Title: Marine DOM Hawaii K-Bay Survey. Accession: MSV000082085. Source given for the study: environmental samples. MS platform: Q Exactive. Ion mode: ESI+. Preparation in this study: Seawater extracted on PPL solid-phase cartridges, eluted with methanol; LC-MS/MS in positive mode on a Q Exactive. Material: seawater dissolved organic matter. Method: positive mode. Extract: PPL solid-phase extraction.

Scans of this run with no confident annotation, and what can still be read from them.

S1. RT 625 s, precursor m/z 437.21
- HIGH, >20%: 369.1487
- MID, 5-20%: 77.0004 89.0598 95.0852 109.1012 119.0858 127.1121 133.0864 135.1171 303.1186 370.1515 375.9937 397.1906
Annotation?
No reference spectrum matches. No formula scored well. Fragments with one fitting formula: 135.1171 C10H15+, 133.0864 C6H13O3+, 127.1121 C8H15O+, 119.0858 C9H11+, 109.1012 C8H13+, 95.0852 C7H11+, 89.0598 C4H9O2+.

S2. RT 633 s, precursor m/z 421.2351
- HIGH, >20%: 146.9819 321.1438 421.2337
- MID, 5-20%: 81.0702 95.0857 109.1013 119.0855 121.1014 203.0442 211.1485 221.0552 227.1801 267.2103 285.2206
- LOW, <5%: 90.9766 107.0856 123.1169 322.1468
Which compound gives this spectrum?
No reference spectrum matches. No formula scored well. Fragments with one fitting formula: 123.1169 C9H15+, 121.1014 C9H13+, 119.0855 C9H11+, 109.1013 C8H13+, 107.0856 C8H11+, 95.0857 C7H11+, 81.0702 C6H9+.

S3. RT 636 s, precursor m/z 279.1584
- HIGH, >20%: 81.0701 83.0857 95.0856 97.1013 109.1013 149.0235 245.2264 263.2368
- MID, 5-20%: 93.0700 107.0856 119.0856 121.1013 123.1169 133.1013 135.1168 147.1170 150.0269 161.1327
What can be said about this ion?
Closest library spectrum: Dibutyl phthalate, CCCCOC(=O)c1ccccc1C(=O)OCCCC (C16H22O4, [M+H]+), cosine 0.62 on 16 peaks; too weak to name it. No formula scored well. Fragments with one fitting formula: 161.1327 C12H17+, 147.1170 C11H15+, 135.1168 C10H15+, 133.1013 C10H13+, 123.1169 C9H15+, 121.1013 C9H13+, 119.0856 C9H11+, 109.1013 C8H13+, 107.0856 C8H11+, 97.1013 C7H13+, 95.0856 C7H11+, 93.0700 C7H9+, 83.0857 C6H11+, 81.0701 C6H9+.

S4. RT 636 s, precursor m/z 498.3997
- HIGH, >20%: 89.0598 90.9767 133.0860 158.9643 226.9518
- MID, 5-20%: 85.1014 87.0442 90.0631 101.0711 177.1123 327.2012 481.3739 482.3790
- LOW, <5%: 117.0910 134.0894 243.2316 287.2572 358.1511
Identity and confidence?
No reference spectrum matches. No formula scored well. Fragments with one fitting formula: 133.0860 C6H13O3+, 101.0711 C4H9N2O+, 89.0598 C4H9O2+, 87.0442 C4H7O2+, 85.1014 C6H13+.

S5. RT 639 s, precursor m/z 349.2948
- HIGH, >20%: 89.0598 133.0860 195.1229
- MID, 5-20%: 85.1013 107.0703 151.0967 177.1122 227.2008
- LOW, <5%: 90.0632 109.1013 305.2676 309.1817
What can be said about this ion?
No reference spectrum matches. No formula scored well. Fragments with one fitting formula: 133.0860 C6H13O3+, 107.0703 C4H11O3+, 89.0598 C4H9O2+, 85.1013 C6H13+.

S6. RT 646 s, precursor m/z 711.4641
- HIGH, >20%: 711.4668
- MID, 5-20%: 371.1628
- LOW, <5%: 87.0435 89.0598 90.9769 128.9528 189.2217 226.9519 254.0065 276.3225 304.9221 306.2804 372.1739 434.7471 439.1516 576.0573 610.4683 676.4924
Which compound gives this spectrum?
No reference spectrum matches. No formula scored well. Fragments with one fitting formula: 89.0598 C4H9O2+, 87.0435 C4H7O2+.

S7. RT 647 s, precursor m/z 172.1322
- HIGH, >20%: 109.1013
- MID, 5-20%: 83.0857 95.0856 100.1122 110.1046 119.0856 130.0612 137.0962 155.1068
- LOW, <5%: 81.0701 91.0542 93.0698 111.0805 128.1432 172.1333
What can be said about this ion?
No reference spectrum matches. No formula scored well. Fragments with one fitting formula: 155.1068 C9H15O2+, 109.1013 C8H13+, 100.1122 C6H14N+, 95.0856 C7H11+, 83.0857 C6H11+.

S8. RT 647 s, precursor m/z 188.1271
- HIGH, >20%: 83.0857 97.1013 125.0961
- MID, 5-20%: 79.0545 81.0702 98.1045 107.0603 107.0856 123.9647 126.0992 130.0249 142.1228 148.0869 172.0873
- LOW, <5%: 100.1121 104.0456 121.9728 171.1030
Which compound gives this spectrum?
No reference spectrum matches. No formula scored well. Fragments with one fitting formula: 142.1228 C8H16NO+, 125.0961 C8H13O+, 97.1013 C7H13+, 83.0857 C6H11+, 81.0702 C6H9+.
